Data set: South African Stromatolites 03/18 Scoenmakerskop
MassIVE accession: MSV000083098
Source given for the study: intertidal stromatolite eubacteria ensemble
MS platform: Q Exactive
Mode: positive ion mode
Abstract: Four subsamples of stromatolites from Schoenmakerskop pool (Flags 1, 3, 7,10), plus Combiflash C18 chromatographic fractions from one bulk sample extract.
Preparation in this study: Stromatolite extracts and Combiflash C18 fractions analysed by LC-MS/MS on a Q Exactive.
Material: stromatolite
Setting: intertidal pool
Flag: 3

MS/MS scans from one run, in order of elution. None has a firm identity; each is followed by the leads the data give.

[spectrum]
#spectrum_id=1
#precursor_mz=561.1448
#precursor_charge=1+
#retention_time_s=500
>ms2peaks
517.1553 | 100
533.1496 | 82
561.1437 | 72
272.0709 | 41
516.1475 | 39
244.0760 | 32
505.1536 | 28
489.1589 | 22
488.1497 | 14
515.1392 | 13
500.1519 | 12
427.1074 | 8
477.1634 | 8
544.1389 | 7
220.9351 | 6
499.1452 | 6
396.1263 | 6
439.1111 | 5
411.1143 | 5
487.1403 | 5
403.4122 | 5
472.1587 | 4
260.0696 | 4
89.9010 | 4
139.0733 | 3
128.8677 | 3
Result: Best ion formula, uncertain: C36H21N2O5+. Another ion of the same compound would help confirm this. Confidence 0.61.
Assigned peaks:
  561.1437: C36H21N2O5+ (precursor)
  533.1496: C35H21N2O4+
  517.1553: C35H21N2O3+
  516.1475: C35H20N2O3+•
  515.1392: C35H19N2O3+
  505.1536: C34H21N2O3+
  500.1519: C35H20N2O2+•
  499.1452: C35H19N2O2+
  489.1589: C34H21N2O2+
  488.1497: C34H20N2O2+•
  427.1074: C28H15N2O3+
  411.1143: C28H15N2O2+
  272.0709: C18H10NO2+
  260.0696: C17H10NO2+
  244.0760: C17H10NO+

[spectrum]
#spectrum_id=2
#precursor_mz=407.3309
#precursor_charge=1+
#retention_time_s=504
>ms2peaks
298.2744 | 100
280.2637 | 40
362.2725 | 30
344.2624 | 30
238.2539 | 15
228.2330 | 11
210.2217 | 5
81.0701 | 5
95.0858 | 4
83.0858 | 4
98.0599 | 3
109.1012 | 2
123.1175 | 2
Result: Losses from the precursor: C2H7N to 362.2725. Fragments with one fitting formula: 81.0701 C6H9+. No formula scored well. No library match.

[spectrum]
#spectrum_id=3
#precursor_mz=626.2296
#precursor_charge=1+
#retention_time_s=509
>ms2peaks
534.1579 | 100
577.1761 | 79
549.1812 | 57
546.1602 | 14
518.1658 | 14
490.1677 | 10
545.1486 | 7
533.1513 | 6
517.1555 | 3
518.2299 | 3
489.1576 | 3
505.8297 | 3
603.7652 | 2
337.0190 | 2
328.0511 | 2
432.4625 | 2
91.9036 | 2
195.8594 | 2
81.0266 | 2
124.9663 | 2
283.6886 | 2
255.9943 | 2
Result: Best ion formula, uncertain: C38H32N3O6+. Another ion of the same compound would help confirm this. Confidence 0.89.
Assigned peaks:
  577.1761: C37H25N2O5+
  549.1812: C36H25N2O4+
  546.1602: C36H22N2O4+•
  545.1486: C36H21N2O4+
  534.1579: C35H22N2O4+•
  533.1513: C35H21N2O4+
  518.1658: C35H22N2O3+•

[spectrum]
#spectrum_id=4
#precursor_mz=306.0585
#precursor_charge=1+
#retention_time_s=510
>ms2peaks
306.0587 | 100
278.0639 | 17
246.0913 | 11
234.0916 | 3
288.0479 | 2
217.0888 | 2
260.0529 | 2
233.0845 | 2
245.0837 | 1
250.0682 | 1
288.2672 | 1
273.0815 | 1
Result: C18H12NO2S+; most likely C18H11NO2S as [M+H]+. No structure assigned. Confidence 0.75.
Assigned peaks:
  306.0587: C18H12NO2S+ (precursor)
  288.0479: C18H10NOS+
  278.0639: C17H12NOS+
  260.0529: C17H10NS+
  250.0682: C16H12NS+
  246.0913: C17H12NO+
  234.0916: C16H12NO+
  217.0888: C16H11N+•

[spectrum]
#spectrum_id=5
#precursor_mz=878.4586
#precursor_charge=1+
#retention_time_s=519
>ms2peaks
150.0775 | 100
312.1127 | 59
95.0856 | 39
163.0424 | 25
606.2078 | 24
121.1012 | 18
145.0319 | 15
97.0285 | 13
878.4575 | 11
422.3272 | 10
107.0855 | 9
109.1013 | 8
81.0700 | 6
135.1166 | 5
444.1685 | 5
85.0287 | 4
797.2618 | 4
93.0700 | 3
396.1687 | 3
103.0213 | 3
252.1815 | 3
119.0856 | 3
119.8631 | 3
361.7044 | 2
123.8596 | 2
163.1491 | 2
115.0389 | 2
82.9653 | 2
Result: Fragments with one fitting formula: 135.1166 C10H15+, 121.1012 C9H13+, 109.1013 C8H13+, 107.0855 C8H11+, 95.0856 C7H11+, 81.0700 C6H9+. No formula scored well. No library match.

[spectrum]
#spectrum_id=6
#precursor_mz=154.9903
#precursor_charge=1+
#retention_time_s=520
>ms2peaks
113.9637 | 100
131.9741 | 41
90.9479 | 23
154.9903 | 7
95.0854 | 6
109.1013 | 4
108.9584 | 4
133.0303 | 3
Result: Reads as iron adduct ion (FeC4H7N2O+). Confidence 0.92.

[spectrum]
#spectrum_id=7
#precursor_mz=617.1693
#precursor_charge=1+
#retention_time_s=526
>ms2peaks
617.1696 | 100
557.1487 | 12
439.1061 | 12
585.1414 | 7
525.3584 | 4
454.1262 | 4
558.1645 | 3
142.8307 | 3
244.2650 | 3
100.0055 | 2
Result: C37H26N2NaO6+; most likely C37H26N2O6 as [M+Na]+. No structure assigned. Another ion of the same compound would help confirm this. Confidence 0.86.
Assigned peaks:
  617.1696: C37H26N2NaO6+ (precursor)
  585.1414: C36H22N2NaO5+
  557.1487: C35H22N2NaO4+

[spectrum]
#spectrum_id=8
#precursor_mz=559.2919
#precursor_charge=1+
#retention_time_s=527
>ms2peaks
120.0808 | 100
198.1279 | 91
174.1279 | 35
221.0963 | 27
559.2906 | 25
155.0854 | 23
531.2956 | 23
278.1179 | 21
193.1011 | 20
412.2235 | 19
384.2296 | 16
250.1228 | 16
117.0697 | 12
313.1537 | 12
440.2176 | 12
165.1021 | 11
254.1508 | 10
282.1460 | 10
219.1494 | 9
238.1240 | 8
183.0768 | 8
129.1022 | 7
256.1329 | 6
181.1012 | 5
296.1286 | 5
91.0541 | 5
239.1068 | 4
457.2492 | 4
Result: Losses from the precursor: CO to 531.2956. Fragments with one fitting formula: 174.1279 C12H16N+, 155.0854 C12H11+, 120.0808 C8H10N+, 117.0697 C9H9+. Possible markers: 120.0808 (phenylalanine immonium). No formula scored well. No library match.

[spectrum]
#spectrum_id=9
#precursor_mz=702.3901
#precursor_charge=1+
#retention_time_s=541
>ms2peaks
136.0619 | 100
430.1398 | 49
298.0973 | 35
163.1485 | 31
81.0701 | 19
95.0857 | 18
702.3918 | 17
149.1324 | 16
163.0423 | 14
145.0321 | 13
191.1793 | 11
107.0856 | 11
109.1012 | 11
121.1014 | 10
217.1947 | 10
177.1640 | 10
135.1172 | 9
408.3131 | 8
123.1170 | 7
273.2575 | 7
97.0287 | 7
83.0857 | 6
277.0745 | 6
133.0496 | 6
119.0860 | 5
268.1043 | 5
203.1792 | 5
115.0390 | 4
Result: Fragments with one fitting formula: 163.1485 C12H19+, 149.1324 C11H17+, 135.1172 C10H15+, 123.1170 C9H15+, 121.1014 C9H13+, 109.1012 C8H13+, 107.0856 C8H11+, 97.0287 C5H5O2+, 95.0857 C7H11+, 83.0857 C6H11+, 81.0701 C6H9+. No formula scored well. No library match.

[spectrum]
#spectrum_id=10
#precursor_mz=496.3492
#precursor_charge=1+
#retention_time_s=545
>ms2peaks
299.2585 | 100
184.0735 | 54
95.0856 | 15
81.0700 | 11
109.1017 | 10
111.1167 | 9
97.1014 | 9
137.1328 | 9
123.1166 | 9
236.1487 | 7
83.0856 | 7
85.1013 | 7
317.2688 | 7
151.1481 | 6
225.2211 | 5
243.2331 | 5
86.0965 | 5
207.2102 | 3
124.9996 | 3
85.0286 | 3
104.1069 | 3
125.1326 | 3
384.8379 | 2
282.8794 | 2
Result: Fragments with one fitting formula: 151.1481 C11H19+, 137.1328 C10H17+, 123.1166 C9H15+, 111.1167 C8H15+, 109.1017 C8H13+, 97.1014 C7H13+, 95.0856 C7H11+, 85.1013 C6H13+, 83.0856 C6H11+, 81.0700 C6H9+. No formula scored well. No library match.

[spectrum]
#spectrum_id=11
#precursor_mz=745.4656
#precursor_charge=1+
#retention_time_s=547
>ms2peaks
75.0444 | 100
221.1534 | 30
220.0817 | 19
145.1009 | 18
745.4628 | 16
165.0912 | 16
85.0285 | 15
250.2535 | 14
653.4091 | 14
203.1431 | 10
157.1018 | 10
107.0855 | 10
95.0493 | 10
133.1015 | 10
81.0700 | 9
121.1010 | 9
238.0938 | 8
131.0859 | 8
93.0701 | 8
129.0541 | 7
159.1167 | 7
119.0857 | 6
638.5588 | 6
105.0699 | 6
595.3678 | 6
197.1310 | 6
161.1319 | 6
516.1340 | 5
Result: Best ion formula, uncertain: C46H65O8+. Confidence 0.59.
Assigned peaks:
  745.4628: C46H65O8+ (precursor)
  653.4091: C39H57O8+
  221.1534: C14H21O2+
  203.1431: C14H19O+
  165.0912: C10H13O2+
  161.1319: C12H17+
  159.1167: C12H15+
  157.1018: C12H13+
  145.1009: C11H13+
  133.1015: C10H13+
  131.0859: C10H11+
  129.0541: C6H9O3+
  121.1010: C9H13+
  119.0857: C9H11+
  107.0855: C8H11+
  105.0699: C8H9+
  95.0493: C6H7O+
  93.0701: C7H9+
  85.0285: C4H5O2+
  81.0700: C6H9+
  75.0444: C3H7O2+

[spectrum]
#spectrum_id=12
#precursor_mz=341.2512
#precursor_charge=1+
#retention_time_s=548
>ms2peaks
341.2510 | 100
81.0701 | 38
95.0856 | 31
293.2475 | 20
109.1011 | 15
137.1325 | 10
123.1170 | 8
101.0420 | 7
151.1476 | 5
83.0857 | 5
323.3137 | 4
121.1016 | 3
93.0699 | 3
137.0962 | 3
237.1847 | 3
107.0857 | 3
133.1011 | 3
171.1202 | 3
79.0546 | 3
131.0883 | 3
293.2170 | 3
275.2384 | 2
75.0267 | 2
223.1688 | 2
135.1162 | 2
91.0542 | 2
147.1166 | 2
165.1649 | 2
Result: Best ion formula, uncertain: C20H37O2S+. Confidence 0.66.
Assigned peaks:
  341.2510: C20H37O2S+ (precursor)
  293.2475: C19H33O2+
  275.2384: C19H31O+
  237.1847: C15H25O2+
  223.1688: C14H23O2+
  171.1202: C10H19S+
  165.1649: C12H21+
  151.1476: C11H19+
  147.1166: C11H15+
  137.1325: C10H17+
  137.0962: C9H13O+
  135.1162: C10H15+
  133.1011: C10H13+
  131.0883: C7H15S+
  123.1170: C9H15+
  121.1016: C9H13+
  109.1011: C8H13+
  107.0857: C8H11+
  101.0420: C5H9S+
  95.0856: C7H11+
  93.0699: C7H9+
  91.0542: C7H7+
  83.0857: C6H11+
  81.0701: C6H9+
  79.0546: C6H7+
  75.0267: C3H7S+

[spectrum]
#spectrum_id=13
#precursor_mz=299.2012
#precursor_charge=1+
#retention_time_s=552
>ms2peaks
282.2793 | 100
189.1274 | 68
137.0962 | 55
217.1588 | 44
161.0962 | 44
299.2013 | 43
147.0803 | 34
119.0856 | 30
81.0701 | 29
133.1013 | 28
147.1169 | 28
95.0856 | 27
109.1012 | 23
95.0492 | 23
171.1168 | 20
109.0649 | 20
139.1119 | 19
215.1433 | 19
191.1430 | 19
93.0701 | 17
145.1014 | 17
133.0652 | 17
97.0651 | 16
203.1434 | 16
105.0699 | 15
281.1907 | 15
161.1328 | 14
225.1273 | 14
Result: Composition C20H27O2+; not identified further. Confidence 1.00.
Ranked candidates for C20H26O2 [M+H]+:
  4-oxoretinal, CC(C=CC=C(C)C=CC1=C(C)C(=O)CCC1(C)C)=CC=O, p=0.17
  CC(C=CC=C(C)C=CC1=C(C)C(=O)CC(C)(C)C1)=CC=O, p=0.05
  CC(=O)C(C)=CC=CC=CC=CC1=C(C)C(=O)CCC1(C)C, p=0.04
  not listed, p=0.74
Assigned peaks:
  299.2013: C20H27O2+ (precursor)
  281.1907: C20H25O+
  225.1273: C16H17O+
  217.1588: C15H21O+
  215.1433: C15H19O+
  203.1434: C14H19O+
  191.1430: C13H19O+
  189.1274: C13H17O+
  171.1168: C13H15+
  161.1328: C12H17+
  161.0962: C11H13O+
  147.1169: C11H15+
  147.0803: C10H11O+
  145.1014: C11H13+
  139.1119: C9H15O+
  137.0962: C9H13O+
  133.1013: C10H13+
  133.0652: C9H9O+
  119.0856: C9H11+
  109.1012: C8H13+
  109.0649: C7H9O+
  105.0699: C8H9+
  97.0651: C6H9O+
  95.0856: C7H11+
  95.0492: C6H7O+
  93.0701: C7H9+
  81.0701: C6H9+

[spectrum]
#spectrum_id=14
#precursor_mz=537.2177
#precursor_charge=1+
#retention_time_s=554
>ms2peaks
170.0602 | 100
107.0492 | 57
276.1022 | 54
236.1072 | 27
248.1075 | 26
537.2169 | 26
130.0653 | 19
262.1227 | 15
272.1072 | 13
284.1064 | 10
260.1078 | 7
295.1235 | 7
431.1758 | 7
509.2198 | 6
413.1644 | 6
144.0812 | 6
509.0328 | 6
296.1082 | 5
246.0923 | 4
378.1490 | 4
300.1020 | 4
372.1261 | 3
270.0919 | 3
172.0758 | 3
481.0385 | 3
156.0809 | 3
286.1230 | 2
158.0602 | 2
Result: C36H29N2O3+; most likely C36H28N2O3 as [M+H]+. No structure assigned. Confidence 0.78.
Assigned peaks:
  537.2169: C36H29N2O3+ (precursor)
  431.1758: C29H23N2O2+
  413.1644: C29H21N2O+
  378.1490: C26H20NO2+
  296.1082: C21H14NO+
  295.1235: C21H15N2+
  284.1064: C20H14NO+
  276.1022: C18H14NO2+
  272.1072: C19H14NO+
  262.1227: C18H16NO+
  260.1078: C18H14NO+
  248.1075: C17H14NO+
  246.0923: C17H12NO+
  236.1072: C16H14NO+
  170.0602: C11H8NO+
  144.0812: C10H10N+
  130.0653: C9H8N+
  107.0492: C7H7O+

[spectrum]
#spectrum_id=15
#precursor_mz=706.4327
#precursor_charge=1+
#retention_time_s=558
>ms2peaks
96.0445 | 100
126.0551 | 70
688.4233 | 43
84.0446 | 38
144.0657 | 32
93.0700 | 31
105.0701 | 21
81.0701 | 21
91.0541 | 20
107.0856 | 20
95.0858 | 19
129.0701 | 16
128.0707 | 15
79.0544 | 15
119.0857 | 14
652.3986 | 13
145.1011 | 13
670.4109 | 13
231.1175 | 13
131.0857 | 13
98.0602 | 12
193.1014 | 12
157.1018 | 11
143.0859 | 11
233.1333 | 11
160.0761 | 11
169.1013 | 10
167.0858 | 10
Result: Losses from the precursor: H2O to 688.4233, 2 H2O to 670.4109, 3 H2O to 652.3986. Ranked ion formulas (unconfirmed): C42H60NO8+ 0.77. The first would be C42H59NO8 as [M+H]+. Under C42H60NO8+: main product ions: 688.4233 C42H58NO7+, 670.4109 C42H56NO6+, 652.3986 C42H54NO5+, 233.1333 C18H17+, 231.1175 C18H15+, 193.1014 C15H13+, 169.1013 C13H13+, 167.0858 C13H11+, 160.0761 C10H10NO+, 157.1018 C12H13+, 145.1011 C11H13+, 144.0657 C6H10NO3+, 143.0859 C11H11+, 131.0857 C10H11+, 129.0701 C10H9+, 128.0707 C6H10NO2+, 126.0551 C6H8NO2+, 119.0857 C9H11+, 107.0856 C8H11+, 105.0701 C8H9+, 98.0602 C5H8NO+, 96.0445 C5H6NO+, 95.0858 C7H11+, 93.0700 C7H9+, 91.0541 C7H7+, 84.0446 C4H6NO+, 81.0701 C6H9+, 79.0544 C6H7+. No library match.

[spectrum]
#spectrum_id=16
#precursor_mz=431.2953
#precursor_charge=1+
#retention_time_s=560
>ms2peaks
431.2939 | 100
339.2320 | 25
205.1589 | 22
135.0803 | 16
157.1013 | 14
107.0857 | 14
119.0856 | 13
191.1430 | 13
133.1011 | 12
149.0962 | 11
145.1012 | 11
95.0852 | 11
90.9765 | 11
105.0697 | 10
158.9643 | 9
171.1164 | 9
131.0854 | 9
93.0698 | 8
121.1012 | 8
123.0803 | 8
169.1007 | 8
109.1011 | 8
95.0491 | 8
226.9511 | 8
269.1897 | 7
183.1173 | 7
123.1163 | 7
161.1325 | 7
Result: Ranked ion formulas (unconfirmed): C30H39O2+ 0.80. Under C30H39O2+: assigned ions: 339.2320 C23H31O2+, 269.1897 C19H25O+, 205.1589 C14H21O+, 191.1430 C13H19O+, 183.1173 C14H15+, 171.1164 C13H15+, 169.1007 C13H13+, 161.1325 C12H17+, 157.1013 C12H13+, 149.0962 C10H13O+, 145.1012 C11H13+, 135.0803 C9H11O+, 133.1011 C10H13+, 131.0854 C10H11+, 123.1163 C9H15+, 123.0803 C8H11O+, 121.1012 C9H13+, 119.0856 C9H11+, 109.1011 C8H13+, 107.0857 C8H11+, 105.0697 C8H9+, 95.0852 C7H11+, 95.0491 C6H7O+, 93.0698 C7H9+. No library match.

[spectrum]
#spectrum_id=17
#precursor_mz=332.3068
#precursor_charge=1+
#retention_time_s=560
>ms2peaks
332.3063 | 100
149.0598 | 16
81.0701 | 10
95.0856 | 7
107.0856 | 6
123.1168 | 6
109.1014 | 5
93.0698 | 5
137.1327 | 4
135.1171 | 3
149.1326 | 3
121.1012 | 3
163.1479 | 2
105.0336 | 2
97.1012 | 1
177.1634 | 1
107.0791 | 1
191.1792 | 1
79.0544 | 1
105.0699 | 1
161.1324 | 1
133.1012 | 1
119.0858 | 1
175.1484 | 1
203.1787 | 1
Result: Fragments with one fitting formula: 163.1479 C12H19+, 149.1326 C11H17+, 137.1327 C10H17+, 135.1171 C10H15+, 123.1168 C9H15+, 121.1012 C9H13+, 109.1014 C8H13+, 107.0856 C8H11+, 97.1012 C7H13+, 95.0856 C7H11+, 93.0698 C7H9+, 81.0701 C6H9+. No formula scored well. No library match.

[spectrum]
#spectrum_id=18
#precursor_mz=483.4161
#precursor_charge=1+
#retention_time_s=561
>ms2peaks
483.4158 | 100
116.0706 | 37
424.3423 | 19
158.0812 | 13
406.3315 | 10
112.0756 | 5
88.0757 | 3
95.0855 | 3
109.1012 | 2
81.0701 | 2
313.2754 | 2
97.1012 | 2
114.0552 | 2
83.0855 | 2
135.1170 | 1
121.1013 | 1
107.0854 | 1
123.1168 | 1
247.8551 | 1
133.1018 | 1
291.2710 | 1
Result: Best ion formula, uncertain: C28H55N2O4+. Likely class: Carboxylic acids and derivatives. Confidence 0.70.
Assigned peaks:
  483.4158: C28H55N2O4+ (precursor)
  424.3423: C25H46NO4+
  406.3315: C25H44NO3+
  313.2754: C19H37O3+
  158.0812: C7H12NO3+
  116.0706: C5H10NO2+
  114.0552: C5H8NO2+
  112.0756: C6H10NO+
  109.1012: C8H13+
  97.1012: C7H13+
  95.0855: C7H11+
  88.0757: C4H10NO+
  83.0855: C6H11+
  81.0701: C6H9+

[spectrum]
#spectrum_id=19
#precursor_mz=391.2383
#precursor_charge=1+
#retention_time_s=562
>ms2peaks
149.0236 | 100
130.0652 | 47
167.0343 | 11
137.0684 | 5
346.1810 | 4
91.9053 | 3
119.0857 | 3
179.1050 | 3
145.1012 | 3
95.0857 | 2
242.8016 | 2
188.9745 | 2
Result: Fragments with one fitting formula: 130.0652 C9H8N+. Possible markers: 130.0652 (indole methylene). Ranked ion formulas (unconfirmed): C17H35N4O4S+ 0.10. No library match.
